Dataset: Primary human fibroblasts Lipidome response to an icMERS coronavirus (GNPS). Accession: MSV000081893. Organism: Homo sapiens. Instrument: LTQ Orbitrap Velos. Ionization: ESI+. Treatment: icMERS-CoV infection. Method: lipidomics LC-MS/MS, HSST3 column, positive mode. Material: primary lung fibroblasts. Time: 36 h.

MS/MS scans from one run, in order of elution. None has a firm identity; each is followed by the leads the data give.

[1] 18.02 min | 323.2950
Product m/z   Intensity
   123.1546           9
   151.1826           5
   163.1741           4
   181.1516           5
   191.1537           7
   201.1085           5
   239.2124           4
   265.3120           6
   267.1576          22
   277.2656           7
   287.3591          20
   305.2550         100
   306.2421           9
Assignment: Ion formula C21H39O2+; adduct and structure open. A better scan would help confirm this. Much of the strong signal is not assigned to this ion.

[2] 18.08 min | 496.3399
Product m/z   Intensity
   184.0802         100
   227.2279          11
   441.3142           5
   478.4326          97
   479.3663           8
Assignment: Ion formula C24H51NO7P+; adduct and structure open. A better scan would help confirm this. Much of the strong signal is not assigned to this ion.

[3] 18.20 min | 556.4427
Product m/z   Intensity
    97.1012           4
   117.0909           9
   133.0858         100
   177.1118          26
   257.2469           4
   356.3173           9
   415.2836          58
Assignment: [M+NH4]+ of C28H58O9; probably Octaethylene glycol monododecyl ether, CCCCCCCCCCCCOCCOCCOCCOCCOCCOCCOCCOCCO or a near isomer. Likely class: Organooxygen compounds.
Chance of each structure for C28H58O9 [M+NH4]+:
- 70% Octaethylene glycol monododecyl ether, CCCCCCCCCCCCOCCOCCOCCOCCOCCOCCOCCOCCO
- 30% something else
Peak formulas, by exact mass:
- 97.1012: C7H13+
- 117.0909: C6H13O2+
- 133.0858: C6H13O3+
- 177.1118: C8H17O4+
- 257.2469: C16H33O2+

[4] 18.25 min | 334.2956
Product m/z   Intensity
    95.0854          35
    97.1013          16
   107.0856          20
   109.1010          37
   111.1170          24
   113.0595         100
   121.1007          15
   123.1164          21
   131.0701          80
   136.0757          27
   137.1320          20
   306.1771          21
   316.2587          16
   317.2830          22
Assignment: Tentative composition C18H40NO4+. A better scan would help confirm this.
Peak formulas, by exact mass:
- 95.0854: C7H11+
- 97.1013: C7H13+
- 107.0856: C8H11+
- 109.1010: C8H13+
- 111.1170: C8H15+
- 113.0595: C6H9O2+
- 121.1007: C9H13+
- 123.1164: C9H15+
- 131.0701: C6H11O3+
- 137.1320: C10H17+ (loss of C8H23NO4)

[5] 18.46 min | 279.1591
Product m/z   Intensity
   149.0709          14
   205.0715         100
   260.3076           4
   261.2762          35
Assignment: Ion formula C16H23O4+; adduct and structure open. A better scan would help confirm this. Much of the strong signal is not assigned to this ion.

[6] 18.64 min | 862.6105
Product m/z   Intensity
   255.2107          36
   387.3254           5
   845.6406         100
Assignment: Tentative composition C42H88NO16+. A better scan would help confirm this. Much of the strong signal is not assigned to this ion.

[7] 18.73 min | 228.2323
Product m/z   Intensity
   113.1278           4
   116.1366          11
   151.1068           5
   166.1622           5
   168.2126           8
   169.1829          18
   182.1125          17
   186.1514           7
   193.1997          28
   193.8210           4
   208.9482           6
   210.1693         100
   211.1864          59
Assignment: Tentative composition C14H30NO+. Much of the strong signal is not assigned to this ion.

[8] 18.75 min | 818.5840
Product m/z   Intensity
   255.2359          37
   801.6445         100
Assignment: Ion formula C40H84NO15+; adduct and structure open. A better scan would help confirm this. Much of the strong signal is not assigned to this ion.

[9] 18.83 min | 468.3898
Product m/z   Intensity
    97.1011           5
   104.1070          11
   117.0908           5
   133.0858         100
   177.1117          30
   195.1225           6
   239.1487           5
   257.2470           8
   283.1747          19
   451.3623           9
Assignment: Tentatively Hexaethylene glycol monododecyl ether, CCCCCCCCCCCCOCCOCCOCCOCCOCCOCCO or a related isomer (C24H50O7, [M+NH4]+). Likely class: Organooxygen compounds.
Chance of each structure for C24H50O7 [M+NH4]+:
- 43% Hexaethylene glycol monododecyl ether, CCCCCCCCCCCCOCCOCCOCCOCCOCCOCCO
- 57% something else
Peak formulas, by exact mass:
- 97.1011: C7H13+
- 117.0908: C6H13O2+
- 195.1225: C8H19O5+
- 239.1487: C10H23O6+
- 257.2470: C16H33O2+
- 283.1747: C12H27O7+ (loss of C12H27N)
- 451.3623: C24H51O7+ (loss of NH3)

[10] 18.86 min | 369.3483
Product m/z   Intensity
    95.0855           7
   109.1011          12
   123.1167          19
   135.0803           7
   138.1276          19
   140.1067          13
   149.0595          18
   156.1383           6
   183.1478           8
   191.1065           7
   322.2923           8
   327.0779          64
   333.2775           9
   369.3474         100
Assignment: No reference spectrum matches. Formula: undetermined. Low-mass fragments fit 138.1276 C9H16N+, 123.1167 C9H15+, 109.1011 C8H13+, 95.0855 C7H11+.

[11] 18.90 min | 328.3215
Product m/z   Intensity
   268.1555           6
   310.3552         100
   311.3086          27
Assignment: Tentative composition C20H42NO2+.

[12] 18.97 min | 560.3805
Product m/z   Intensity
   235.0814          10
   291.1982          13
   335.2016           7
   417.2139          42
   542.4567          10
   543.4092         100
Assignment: Tentative composition C29H54NO9+. A better scan would help confirm this. Much of the strong signal is not assigned to this ion.

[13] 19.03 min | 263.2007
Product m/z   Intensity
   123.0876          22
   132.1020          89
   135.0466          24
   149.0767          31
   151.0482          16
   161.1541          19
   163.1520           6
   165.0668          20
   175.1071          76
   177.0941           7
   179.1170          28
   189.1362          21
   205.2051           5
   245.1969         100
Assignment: Ion formula C17H27O2+; adduct and structure open. A better scan would help confirm this. Much of the strong signal is not assigned to this ion.

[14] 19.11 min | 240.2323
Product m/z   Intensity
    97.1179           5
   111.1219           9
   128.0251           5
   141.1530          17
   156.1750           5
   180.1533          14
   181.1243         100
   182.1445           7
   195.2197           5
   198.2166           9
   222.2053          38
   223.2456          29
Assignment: Tentative composition C15H30NO+. A better scan would help confirm this. Much of the strong signal is not assigned to this ion.

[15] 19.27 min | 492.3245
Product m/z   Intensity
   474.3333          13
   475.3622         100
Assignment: Tentative composition C28H47NO4P+. A better scan would help confirm this. Much of the strong signal is not assigned to this ion.

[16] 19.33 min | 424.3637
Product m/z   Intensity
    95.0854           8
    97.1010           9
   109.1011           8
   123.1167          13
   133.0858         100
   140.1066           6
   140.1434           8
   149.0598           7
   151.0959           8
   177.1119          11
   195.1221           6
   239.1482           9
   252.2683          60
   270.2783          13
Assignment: [M+NH4]+ of C22H46O6; probably Laureth-5, CCCCCCCCCCCCOCCOCCOCCOCCOCCO or a near isomer. Likely class: Organooxygen compounds.
Chance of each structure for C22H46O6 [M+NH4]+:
- 45% Laureth-5, CCCCCCCCCCCCOCCOCCOCCOCCOCCO
- 55% something else
Peak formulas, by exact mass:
- 95.0854: C7H11+
- 97.1010: C7H13+
- 109.1011: C8H13+
- 123.1167: C9H15+
- 151.0959: C6H15O4+
- 195.1221: C8H19O5+
- 239.1482: C10H23O6+ (loss of C12H27N)

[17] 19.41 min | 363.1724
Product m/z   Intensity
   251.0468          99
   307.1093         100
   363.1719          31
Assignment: Ion C20H28O4P+, likely [M+H]+ of C20H27O4P; structure open. Likely class: Organic phosphoric acids and derivatives.
Chance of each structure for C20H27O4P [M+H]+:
- 28% bis(4-tert-butylphenyl) hydrogen phosphate, CC(C)(C)c1ccc(OP(=O)(O)Oc2ccc(C(C)(C)C)cc2)cc1
- 8% bis(2-tert-butylphenyl) hydrogen phosphate, CC(C)(C)c1ccccc1OP(=O)(O)Oc1ccccc1C(C)(C)C
- 64% something else
Peak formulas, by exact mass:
- 251.0468: C12H12O4P+ (loss of C8H16)
- 307.1093: C16H20O4P+ (loss of C4H8)
- 363.1719: C20H28O4P+ (precursor)

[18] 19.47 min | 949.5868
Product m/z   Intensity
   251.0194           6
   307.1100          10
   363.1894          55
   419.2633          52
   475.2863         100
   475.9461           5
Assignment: Tentative composition C56H87O8P2+. A better scan would help confirm this.
Chance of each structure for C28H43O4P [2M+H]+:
- 29% bis(2,4-ditert-butylphenyl) hydrogen phosphate, CC(C)(C)c1ccc(OP(=O)(O)Oc2ccc(C(C)(C)C)cc2C(C)(C)C)c(C(C)(C)C)c1
- 3% bis(2,6-ditert-butylphenyl) hydrogen phosphate, CC(C)(C)c1cccc(C(C)(C)C)c1OP(=O)(O)Oc1c(C(C)(C)C)cccc1C(C)(C)C
- 68% something else

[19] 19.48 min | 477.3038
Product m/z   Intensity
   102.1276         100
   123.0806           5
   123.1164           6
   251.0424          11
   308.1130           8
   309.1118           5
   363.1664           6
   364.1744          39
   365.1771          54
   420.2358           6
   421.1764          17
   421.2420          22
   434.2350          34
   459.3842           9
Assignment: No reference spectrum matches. Formula: undetermined. Losses from the precursor: C4H8 to 421.2420. Low-mass fragments fit 123.1164 C9H15+, 102.1276 C6H16N+.

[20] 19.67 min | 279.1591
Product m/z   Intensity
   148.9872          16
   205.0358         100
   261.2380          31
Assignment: Ion formula C16H23O4+; adduct and structure open. A better scan would help confirm this. Much of the strong signal is not assigned to this ion.

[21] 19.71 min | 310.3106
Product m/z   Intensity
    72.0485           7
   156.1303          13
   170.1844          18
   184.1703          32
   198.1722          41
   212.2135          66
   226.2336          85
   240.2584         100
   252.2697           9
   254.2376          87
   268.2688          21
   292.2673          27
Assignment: Tentative composition C20H40NO+. A better scan would help confirm this. Much of the strong signal is not assigned to this ion.

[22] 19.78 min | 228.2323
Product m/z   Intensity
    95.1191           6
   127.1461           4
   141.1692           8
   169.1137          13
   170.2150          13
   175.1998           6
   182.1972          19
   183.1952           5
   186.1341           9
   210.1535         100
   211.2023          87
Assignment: Tentative composition C14H30NO+. A better scan would help confirm this.

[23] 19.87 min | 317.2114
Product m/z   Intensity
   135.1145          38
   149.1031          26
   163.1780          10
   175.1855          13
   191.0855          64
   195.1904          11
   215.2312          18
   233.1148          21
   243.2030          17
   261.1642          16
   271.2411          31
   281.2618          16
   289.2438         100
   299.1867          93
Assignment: Ion formula C20H29O3+; adduct and structure open. A better scan would help confirm this. Much of the strong signal is not assigned to this ion.

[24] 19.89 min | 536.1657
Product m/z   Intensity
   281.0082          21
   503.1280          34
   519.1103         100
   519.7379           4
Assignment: Likely siloxane background ion. A better scan would help confirm this.

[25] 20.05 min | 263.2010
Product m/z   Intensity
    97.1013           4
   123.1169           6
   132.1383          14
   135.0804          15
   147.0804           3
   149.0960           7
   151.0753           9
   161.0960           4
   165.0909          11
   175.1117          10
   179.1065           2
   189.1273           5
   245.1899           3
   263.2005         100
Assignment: Ion C17H27O2+, likely [M+H]+ of C17H26O2; structure open.
Peak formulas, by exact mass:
- 97.1013: C7H13+ (loss of C10H14O2)
- 123.1169: C9H15+ (loss of C8H12O2)
- 135.0804: C9H11O+ (loss of C8H16O)
- 147.0804: C10H11O+ (loss of C7H16O)
- 149.0960: C10H13O+ (loss of C7H14O)
- 151.0753: C9H11O2+ (loss of C8H16)
- 161.0960: C11H13O+ (loss of C6H14O)
- 165.0909: C10H13O2+ (loss of C7H14)
- 175.1117: C12H15O+ (loss of C5H12O)
- 179.1065: C11H15O2+ (loss of C6H12)
- 189.1273: C13H17O+ (loss of C4H10O)
- 245.1899: C17H25O+ (loss of H2O)
- 263.2005: C17H27O2+ (precursor)

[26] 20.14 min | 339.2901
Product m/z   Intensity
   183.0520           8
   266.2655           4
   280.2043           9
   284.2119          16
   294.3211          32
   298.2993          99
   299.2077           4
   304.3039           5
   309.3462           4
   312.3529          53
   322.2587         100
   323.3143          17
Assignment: Tentative composition C21H39O3+. A better scan would help confirm this. Much of the strong signal is not assigned to this ion.

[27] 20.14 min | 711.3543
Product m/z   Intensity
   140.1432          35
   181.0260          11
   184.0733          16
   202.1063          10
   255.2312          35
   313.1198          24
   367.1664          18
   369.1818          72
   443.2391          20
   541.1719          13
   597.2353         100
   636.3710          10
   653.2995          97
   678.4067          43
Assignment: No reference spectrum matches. Formula: undetermined. Low-mass fragments fit 140.1432 C9H18N+.

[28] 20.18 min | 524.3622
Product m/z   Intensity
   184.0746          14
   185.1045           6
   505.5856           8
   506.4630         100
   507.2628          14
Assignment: Ion formula C26H53NO7P+; adduct and structure open. What was isolated is the M+2 isotope of that ion.

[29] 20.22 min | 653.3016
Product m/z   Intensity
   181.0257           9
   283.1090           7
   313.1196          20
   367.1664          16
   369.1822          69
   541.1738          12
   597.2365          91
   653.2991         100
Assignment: Tentative composition C33H51O9P2+.
Peak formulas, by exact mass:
- 181.0257: C5H10O5P+
- 283.1090: C14H20O4P+
- 313.1196: C15H22O5P+
- 369.1822: C19H30O5P+
- 541.1738: C25H35O9P2+ (loss of C8H16)
- 597.2365: C29H43O9P2+ (loss of C4H8)
- 653.2991: C33H51O9P2+ (precursor)
